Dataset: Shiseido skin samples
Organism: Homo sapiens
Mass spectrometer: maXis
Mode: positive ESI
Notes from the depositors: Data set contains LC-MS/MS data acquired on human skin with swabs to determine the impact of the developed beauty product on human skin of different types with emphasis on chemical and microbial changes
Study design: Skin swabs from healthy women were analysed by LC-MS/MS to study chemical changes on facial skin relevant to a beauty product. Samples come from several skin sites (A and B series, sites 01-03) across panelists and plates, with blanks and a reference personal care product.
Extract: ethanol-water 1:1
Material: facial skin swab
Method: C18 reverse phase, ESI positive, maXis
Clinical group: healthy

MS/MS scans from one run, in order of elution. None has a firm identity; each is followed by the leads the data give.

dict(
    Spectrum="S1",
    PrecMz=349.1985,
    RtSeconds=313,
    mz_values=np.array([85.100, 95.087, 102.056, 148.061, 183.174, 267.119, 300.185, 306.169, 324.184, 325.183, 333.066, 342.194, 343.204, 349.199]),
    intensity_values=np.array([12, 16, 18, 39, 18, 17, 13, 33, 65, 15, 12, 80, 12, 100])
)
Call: Fragments with one fitting formula: 102.056 C4H8NO2+, 95.087 C7H11+, 85.100 C6H13+.

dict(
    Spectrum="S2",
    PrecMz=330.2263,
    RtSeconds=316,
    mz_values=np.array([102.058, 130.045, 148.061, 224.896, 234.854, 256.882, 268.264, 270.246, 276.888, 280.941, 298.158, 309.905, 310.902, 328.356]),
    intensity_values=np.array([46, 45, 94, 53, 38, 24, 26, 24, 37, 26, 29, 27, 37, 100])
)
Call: The ion is C17H32NO5+. A better scan would help confirm this. Much of the strong signal is not assigned to this ion.

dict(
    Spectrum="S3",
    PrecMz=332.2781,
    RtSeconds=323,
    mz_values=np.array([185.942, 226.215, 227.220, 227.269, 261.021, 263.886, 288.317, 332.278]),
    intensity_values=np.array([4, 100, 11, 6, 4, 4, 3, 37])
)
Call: Likely formula C18H37NO4 ([M+H]+, ion C18H38NO4+). A better scan would help confirm this. Confidence 0.76.
Ranked candidates for C18H37NO4 [M+H]+: CCCCCCCCCCCC(=O)N(CCO)CCOCCO (in silico), p=15% | none of these, p=85%
Fragment ions: 332.278 C18H38NO4+ (precursor) | 226.215 C14H28NO+
